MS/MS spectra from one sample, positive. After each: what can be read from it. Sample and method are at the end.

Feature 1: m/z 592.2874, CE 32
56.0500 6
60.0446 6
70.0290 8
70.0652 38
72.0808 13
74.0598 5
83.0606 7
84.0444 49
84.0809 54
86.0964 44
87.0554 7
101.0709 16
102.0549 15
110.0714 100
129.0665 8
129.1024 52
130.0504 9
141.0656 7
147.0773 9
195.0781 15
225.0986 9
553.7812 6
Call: Small ions: 141.0656 C6H9N2O2+, 130.0504 C5H8NO3+, 129.1024 C6H13N2O+, 129.0665 C5H9N2O2+, 110.0714 C5H8N3+, 102.0549 C4H8NO2+, 101.0709 C4H9N2O+, 87.0554 C3H7N2O+, 86.0964 C5H12N+, 84.0809 C5H10N+, 84.0444 C4H6NO+, 83.0606 C4H7N2+, 74.0598 C3H8NO+, 72.0808 C4H10N+, 70.0652 C4H8N+, 70.0290 C3H4NO+, 60.0446 C2H6NO+, 56.0500 C3H6N+. Often a marker: 110.0714 (histidine immonium), 86.0964 (leucine or isoleucine immonium), 84.0809 (lysine or pipecolate immonium); isomers are possible. The spectrum may be mixed. Observed at 310 s.

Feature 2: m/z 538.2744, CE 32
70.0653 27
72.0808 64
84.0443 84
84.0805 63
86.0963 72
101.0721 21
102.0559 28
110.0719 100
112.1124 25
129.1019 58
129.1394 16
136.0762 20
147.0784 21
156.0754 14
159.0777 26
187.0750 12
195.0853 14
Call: Small ions: 136.0762 C8H10NO+, 112.1124 C7H14N+, 86.0963 C5H12N+, 84.0805 C5H10N+, 84.0443 C4H6NO+, 72.0808 C4H10N+, 70.0653 C4H8N+. Often a marker: 136.0762 (tyrosine immonium), 86.0963 (leucine or isoleucine immonium), 84.0805 (lysine or pipecolate immonium); isomers are possible. The spectrum may be mixed. Observed at 307 s.

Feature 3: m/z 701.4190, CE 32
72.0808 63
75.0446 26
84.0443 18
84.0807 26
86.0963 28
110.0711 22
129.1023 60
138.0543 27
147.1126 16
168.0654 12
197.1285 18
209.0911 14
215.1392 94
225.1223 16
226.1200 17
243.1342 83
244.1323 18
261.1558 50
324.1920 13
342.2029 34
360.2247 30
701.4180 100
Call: Small ions: 168.0654 C8H10NO3+, 147.1126 C6H15N2O2+, 129.1023 C6H13N2O+, 110.0711 C5H8N3+, 86.0963 C5H12N+, 84.0807 C5H10N+, 84.0443 C4H6NO+, 75.0446 C3H7O2+, 72.0808 C4H10N+. Often a marker: 110.0711 (histidine immonium), 86.0963 (leucine or isoleucine immonium), 84.0807 (lysine or pipecolate immonium); isomers are possible. Observed at 313 s.

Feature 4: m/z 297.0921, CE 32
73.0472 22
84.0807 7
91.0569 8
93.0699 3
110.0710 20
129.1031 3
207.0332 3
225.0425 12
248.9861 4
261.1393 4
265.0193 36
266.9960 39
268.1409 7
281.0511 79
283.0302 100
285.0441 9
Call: Small ions: 110.0710 C5H8N3+, 84.0807 C5H10N+. Often a marker: 110.0710 (histidine immonium); isomers are possible. Observed at 311 s.

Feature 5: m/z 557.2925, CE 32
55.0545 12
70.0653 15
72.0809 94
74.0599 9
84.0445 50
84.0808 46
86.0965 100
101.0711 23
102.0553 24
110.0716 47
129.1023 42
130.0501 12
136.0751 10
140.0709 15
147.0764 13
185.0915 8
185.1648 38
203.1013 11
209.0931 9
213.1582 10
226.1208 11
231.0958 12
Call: Small ions: 147.0764 C5H11N2O3+, 140.0709 C7H10NO2+, 130.0501 C5H8NO3+, 129.1023 C6H13N2O+, 110.0716 C5H8N3+, 102.0553 C4H8NO2+, 101.0711 C4H9N2O+, 86.0965 C5H12N+, 84.0808 C5H10N+, 84.0445 C4H6NO+, 74.0599 C3H8NO+, 72.0809 C4H10N+, 70.0653 C4H8N+, 55.0545 C4H7+. Often a marker: 110.0716 (histidine immonium), 86.0965 (leucine or isoleucine immonium), 84.0808 (lysine or pipecolate immonium); isomers are possible. Tentative formulas, best first: C24H41N6O9+, score 0.21. The spectrum may be mixed. Observed at 311 s.

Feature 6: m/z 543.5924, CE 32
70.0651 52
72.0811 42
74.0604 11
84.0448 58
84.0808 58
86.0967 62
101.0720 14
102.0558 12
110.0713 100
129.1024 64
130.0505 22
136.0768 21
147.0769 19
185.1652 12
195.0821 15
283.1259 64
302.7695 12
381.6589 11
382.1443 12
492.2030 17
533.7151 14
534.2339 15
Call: Small ions: 147.0769 C5H11N2O3+, 130.0505 C5H8NO3+, 129.1024 C6H13N2O+, 110.0713 C5H8N3+, 86.0967 C5H12N+, 84.0808 C5H10N+, 84.0448 C4H6NO+, 74.0604 C3H8NO+, 72.0811 C4H10N+, 70.0651 C4H8N+. Often a marker: 110.0713 (histidine immonium), 86.0967 (leucine or isoleucine immonium), 84.0808 (lysine or pipecolate immonium); isomers are possible. Observed at 315 s.

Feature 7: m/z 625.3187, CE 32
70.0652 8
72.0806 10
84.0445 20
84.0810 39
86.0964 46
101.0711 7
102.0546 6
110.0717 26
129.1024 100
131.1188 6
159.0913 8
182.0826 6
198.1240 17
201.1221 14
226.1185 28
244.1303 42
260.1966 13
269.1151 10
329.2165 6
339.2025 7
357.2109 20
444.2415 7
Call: Tentative composition C28H45N6O10+. The spectrum may be mixed. Observed at 308 s.
Fragment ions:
  269.1151 C13H13N6O+
  260.1966 C12H26N3O3+
  244.1303 C10H18N3O4+
  226.1185 C10H16N3O3+
  198.1240 C9H16N3O2+
  159.0913 C10H11N2+
  131.1188 C6H15N2O+
  129.1024 C6H13N2O+
  110.0717 C5H8N3+
  102.0546 C4H8NO2+
  101.0711 C4H9N2O+
  86.0964 C5H12N+
  84.0810 C5H10N+
  84.0445 C4H6NO+
  72.0806 C4H10N+
  70.0652 C4H8N+

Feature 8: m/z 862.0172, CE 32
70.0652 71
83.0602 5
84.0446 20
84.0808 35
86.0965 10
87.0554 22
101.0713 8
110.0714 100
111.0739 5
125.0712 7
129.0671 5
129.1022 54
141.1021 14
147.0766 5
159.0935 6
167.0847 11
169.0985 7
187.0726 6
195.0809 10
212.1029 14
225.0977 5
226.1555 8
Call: Small ions: 141.1021 C7H13N2O+, 129.1022 C6H13N2O+, 125.0712 C6H9N2O+, 110.0714 C5H8N3+, 101.0713 C4H9N2O+, 87.0554 C3H7N2O+, 86.0965 C5H12N+, 84.0808 C5H10N+, 84.0446 C4H6NO+, 83.0602 C4H7N2+, 70.0652 C4H8N+. Often a marker: 110.0714 (histidine immonium), 84.0808 (lysine or pipecolate immonium), 84.0446 (glutamate or glutamine fragment); isomers are possible. Observed at 310 s.

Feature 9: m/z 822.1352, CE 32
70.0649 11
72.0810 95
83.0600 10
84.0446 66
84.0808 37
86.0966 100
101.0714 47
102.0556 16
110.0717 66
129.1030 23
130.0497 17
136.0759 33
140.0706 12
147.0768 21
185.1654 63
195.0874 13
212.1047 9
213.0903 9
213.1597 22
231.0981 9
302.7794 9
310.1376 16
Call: Small ions: 147.0768 C5H11N2O3+, 140.0706 C7H10NO2+, 136.0759 C8H10NO+, 130.0497 C5H8NO3+, 110.0717 C5H8N3+, 102.0556 C4H8NO2+, 101.0714 C4H9N2O+, 86.0966 C5H12N+, 84.0808 C5H10N+, 84.0446 C4H6NO+, 83.0600 C4H7N2+, 72.0810 C4H10N+, 70.0649 C4H8N+. Often a marker: 136.0759 (tyrosine immonium), 110.0717 (histidine immonium), 86.0966 (leucine or isoleucine immonium); isomers are possible. The spectrum may be mixed. Observed at 310 s.

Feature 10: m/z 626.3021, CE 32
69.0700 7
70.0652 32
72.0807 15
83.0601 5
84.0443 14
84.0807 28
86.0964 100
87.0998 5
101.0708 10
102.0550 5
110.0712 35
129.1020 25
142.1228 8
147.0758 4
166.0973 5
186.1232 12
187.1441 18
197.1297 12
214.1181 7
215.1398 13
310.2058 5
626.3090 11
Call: Small ions: 142.1228 C8H16NO+, 129.1020 C6H13N2O+, 110.0712 C5H8N3+, 101.0708 C4H9N2O+, 86.0964 C5H12N+, 84.0807 C5H10N+, 84.0443 C4H6NO+, 72.0807 C4H10N+, 70.0652 C4H8N+, 69.0700 C5H9+. Often a marker: 110.0712 (histidine immonium), 86.0964 (leucine or isoleucine immonium), 84.0807 (lysine or pipecolate immonium); isomers are possible. The spectrum may be mixed. Observed at 313 s.

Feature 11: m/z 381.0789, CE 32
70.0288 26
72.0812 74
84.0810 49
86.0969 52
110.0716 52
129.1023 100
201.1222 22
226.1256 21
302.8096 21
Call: Small ions: 129.1023 C6H13N2O+, 110.0716 C5H8N3+, 86.0969 C5H12N+, 84.0810 C5H10N+, 72.0812 C4H10N+, 70.0288 C3H4NO+. Often a marker: 110.0716 (histidine immonium), 86.0969 (leucine or isoleucine immonium), 84.0810 (lysine or pipecolate immonium); isomers are possible. The spectrum may be mixed. Observed at 308 s.

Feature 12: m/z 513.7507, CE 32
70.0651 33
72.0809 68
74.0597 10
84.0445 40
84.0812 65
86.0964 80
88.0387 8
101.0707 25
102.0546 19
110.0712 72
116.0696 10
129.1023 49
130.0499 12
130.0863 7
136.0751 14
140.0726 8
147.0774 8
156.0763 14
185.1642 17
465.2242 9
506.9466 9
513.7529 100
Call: Small ions: 156.0763 C6H10N3O2+, 130.0863 C6H12NO2+, 130.0499 C5H8NO3+, 129.1023 C6H13N2O+, 110.0712 C5H8N3+, 102.0546 C4H8NO2+, 101.0707 C4H9N2O+, 86.0964 C5H12N+, 84.0812 C5H10N+, 84.0445 C4H6NO+, 74.0597 C3H8NO+, 72.0809 C4H10N+, 70.0651 C4H8N+. Often a marker: 110.0712 (histidine immonium), 86.0964 (leucine or isoleucine immonium), 84.0812 (lysine or pipecolate immonium); isomers are possible. The spectrum may be mixed. Observed at 312 s.

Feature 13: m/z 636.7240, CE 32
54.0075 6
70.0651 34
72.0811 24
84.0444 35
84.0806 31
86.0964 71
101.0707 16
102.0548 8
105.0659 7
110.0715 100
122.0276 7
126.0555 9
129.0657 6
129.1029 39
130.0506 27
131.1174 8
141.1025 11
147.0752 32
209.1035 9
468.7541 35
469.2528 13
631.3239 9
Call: Small ions: 141.1025 C7H13N2O+, 129.1029 C6H13N2O+, 129.0657 C5H9N2O2+, 126.0555 C6H8NO2+, 110.0715 C5H8N3+, 105.0659 C3H9N2O2+, 102.0548 C4H8NO2+, 101.0707 C4H9N2O+, 86.0964 C5H12N+, 84.0806 C5H10N+, 84.0444 C4H6NO+, 72.0811 C4H10N+, 70.0651 C4H8N+. Often a marker: 110.0715 (histidine immonium), 86.0964 (leucine or isoleucine immonium), 84.0806 (lysine or pipecolate immonium); isomers are possible. The spectrum may be mixed. Observed at 310 s.

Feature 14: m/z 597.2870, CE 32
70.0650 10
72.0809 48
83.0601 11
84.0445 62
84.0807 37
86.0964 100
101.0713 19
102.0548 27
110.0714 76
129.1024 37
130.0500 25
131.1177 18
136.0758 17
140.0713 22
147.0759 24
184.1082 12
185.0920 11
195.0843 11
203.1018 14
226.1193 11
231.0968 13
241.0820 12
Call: Small ions: 140.0713 C7H10NO2+, 136.0758 C8H10NO+, 131.1177 C6H15N2O+, 130.0500 C5H8NO3+, 129.1024 C6H13N2O+, 110.0714 C5H8N3+, 102.0548 C4H8NO2+, 101.0713 C4H9N2O+, 86.0964 C5H12N+, 84.0807 C5H10N+, 84.0445 C4H6NO+, 83.0601 C4H7N2+, 72.0809 C4H10N+, 70.0650 C4H8N+. Often a marker: 136.0758 (tyrosine immonium), 110.0714 (histidine immonium), 86.0964 (leucine or isoleucine immonium); isomers are possible. The spectrum may be mixed. Observed at 308 s.

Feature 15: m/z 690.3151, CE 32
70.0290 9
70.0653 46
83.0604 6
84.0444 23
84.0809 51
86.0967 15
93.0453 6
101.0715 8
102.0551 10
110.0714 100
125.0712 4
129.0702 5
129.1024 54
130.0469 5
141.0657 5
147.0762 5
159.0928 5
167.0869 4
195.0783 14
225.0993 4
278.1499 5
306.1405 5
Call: Small ions: 147.0762 C5H11N2O3+, 141.0657 C6H9N2O2+, 129.1024 C6H13N2O+, 110.0714 C5H8N3+, 102.0551 C4H8NO2+, 101.0715 C4H9N2O+, 93.0453 C5H5N2+, 86.0967 C5H12N+, 84.0809 C5H10N+, 84.0444 C4H6NO+, 83.0604 C4H7N2+, 70.0653 C4H8N+, 70.0290 C3H4NO+. Often a marker: 110.0714 (histidine immonium), 84.0809 (lysine or pipecolate immonium), 84.0444 (glutamate or glutamine fragment); isomers are possible. The spectrum may be mixed. Observed at 313 s.

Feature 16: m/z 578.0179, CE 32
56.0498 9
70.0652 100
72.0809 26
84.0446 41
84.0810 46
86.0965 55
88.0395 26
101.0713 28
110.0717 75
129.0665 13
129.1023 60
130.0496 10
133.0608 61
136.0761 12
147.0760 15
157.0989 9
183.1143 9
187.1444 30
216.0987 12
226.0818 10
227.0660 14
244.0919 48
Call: Small ions: 147.0760 C5H11N2O3+, 136.0761 C8H10NO+, 130.0496 C5H8NO3+, 129.1023 C6H13N2O+, 129.0665 C5H9N2O2+, 110.0717 C5H8N3+, 101.0713 C4H9N2O+, 88.0395 C3H6NO2+, 86.0965 C5H12N+, 84.0810 C5H10N+, 84.0446 C4H6NO+, 72.0809 C4H10N+, 70.0652 C4H8N+, 56.0498 C3H6N+. Often a marker: 110.0717 (histidine immonium), 84.0810 (lysine or pipecolate immonium), 84.0446 (glutamate or glutamine fragment); isomers are possible. Observed at 317 s.

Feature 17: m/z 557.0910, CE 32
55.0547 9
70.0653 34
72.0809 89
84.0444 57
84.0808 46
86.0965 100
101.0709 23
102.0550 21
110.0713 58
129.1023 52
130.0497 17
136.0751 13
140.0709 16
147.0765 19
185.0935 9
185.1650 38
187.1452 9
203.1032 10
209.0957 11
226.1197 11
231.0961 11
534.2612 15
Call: Small ions: 147.0765 C5H11N2O3+, 140.0709 C7H10NO2+, 130.0497 C5H8NO3+, 129.1023 C6H13N2O+, 110.0713 C5H8N3+, 102.0550 C4H8NO2+, 101.0709 C4H9N2O+, 86.0965 C5H12N+, 84.0808 C5H10N+, 84.0444 C4H6NO+, 72.0809 C4H10N+, 70.0653 C4H8N+, 55.0547 C4H7+. Often a marker: 110.0713 (histidine immonium), 86.0965 (leucine or isoleucine immonium), 84.0808 (lysine or pipecolate immonium); isomers are possible. The spectrum may be mixed. Observed at 312 s.

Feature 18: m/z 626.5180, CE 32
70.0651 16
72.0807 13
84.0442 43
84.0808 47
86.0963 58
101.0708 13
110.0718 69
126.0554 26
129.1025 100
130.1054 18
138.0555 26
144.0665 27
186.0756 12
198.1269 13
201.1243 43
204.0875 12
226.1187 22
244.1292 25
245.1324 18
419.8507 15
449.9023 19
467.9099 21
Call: Small ions: 138.0555 C7H8NO2+, 129.1025 C6H13N2O+, 126.0554 C6H8NO2+, 110.0718 C5H8N3+, 101.0708 C4H9N2O+, 86.0963 C5H12N+, 84.0808 C5H10N+, 84.0442 C4H6NO+, 72.0807 C4H10N+, 70.0651 C4H8N+. Often a marker: 110.0718 (histidine immonium), 86.0963 (leucine or isoleucine immonium), 84.0808 (lysine or pipecolate immonium); isomers are possible. The spectrum may be mixed. Observed at 308 s.

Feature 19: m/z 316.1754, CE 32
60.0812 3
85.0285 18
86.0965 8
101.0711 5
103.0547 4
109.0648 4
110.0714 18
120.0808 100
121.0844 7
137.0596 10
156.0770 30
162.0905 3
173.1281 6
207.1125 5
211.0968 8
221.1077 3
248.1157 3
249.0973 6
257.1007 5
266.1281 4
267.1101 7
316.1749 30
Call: Tentatively the lipid CAR 8:2;O2 (C15H25NO6, [M+H]+). Observed at 313 s.
Fragment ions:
  316.1749 C15H26NO6+ precursor
  211.0968 C11H15O4+
  137.0596 C8H9O2+
  120.0808 C8H10N+
  86.0965 C5H12N+
  85.0285 C4H5O2+

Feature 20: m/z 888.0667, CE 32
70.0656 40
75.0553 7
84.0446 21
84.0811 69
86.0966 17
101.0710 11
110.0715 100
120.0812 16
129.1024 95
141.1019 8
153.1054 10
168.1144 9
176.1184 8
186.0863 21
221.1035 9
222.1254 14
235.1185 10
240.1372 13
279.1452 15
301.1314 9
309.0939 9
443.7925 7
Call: Small ions: 129.1024 C6H13N2O+, 120.0812 C8H10N+, 110.0715 C5H8N3+, 101.0710 C4H9N2O+, 86.0966 C5H12N+, 84.0811 C5H10N+, 84.0446 C4H6NO+, 75.0553 C2H7N2O+, 70.0656 C4H8N+. Often a marker: 120.0812 (phenylalanine immonium), 110.0715 (histidine immonium), 86.0966 (leucine or isoleucine immonium); isomers are possible. Observed at 317 s.

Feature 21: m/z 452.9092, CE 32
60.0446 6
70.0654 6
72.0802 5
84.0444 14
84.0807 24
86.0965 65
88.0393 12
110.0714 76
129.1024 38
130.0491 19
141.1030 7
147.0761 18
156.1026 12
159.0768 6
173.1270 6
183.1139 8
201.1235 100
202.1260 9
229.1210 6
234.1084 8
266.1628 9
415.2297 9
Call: Small ions: 159.0768 C6H11N2O3+, 156.1026 C8H14NO2+, 147.0761 C5H11N2O3+, 129.1024 C6H13N2O+, 110.0714 C5H8N3+, 88.0393 C3H6NO2+, 86.0965 C5H12N+, 84.0807 C5H10N+, 84.0444 C4H6NO+, 70.0654 C4H8N+, 60.0446 C2H6NO+. Often a marker: 110.0714 (histidine immonium), 86.0965 (leucine or isoleucine immonium), 84.0807 (lysine or pipecolate immonium); isomers are possible. The spectrum may be mixed. Observed at 308 s.

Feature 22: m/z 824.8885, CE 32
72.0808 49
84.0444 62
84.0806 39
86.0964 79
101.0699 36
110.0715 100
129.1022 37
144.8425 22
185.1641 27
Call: Small ions: 129.1022 C6H13N2O+, 110.0715 C5H8N3+, 86.0964 C5H12N+, 84.0806 C5H10N+, 84.0444 C4H6NO+, 72.0808 C4H10N+. Often a marker: 110.0715 (histidine immonium), 86.0964 (leucine or isoleucine immonium), 84.0806 (lysine or pipecolate immonium); isomers are possible. Observed at 312 s.

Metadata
Organism: Homo sapiens
MS platform: Thermo Q Exactive HF-X Orbitrap
Sample metadata: material: seminal plasma; birth outcome: Live birth; clinical group: normal semen quality; seminal quality: NSQ; chromatography: Reversed phase; Acquity UPLC HSS T3 C18 (100 x 2.1mm, 1.8um)
Study: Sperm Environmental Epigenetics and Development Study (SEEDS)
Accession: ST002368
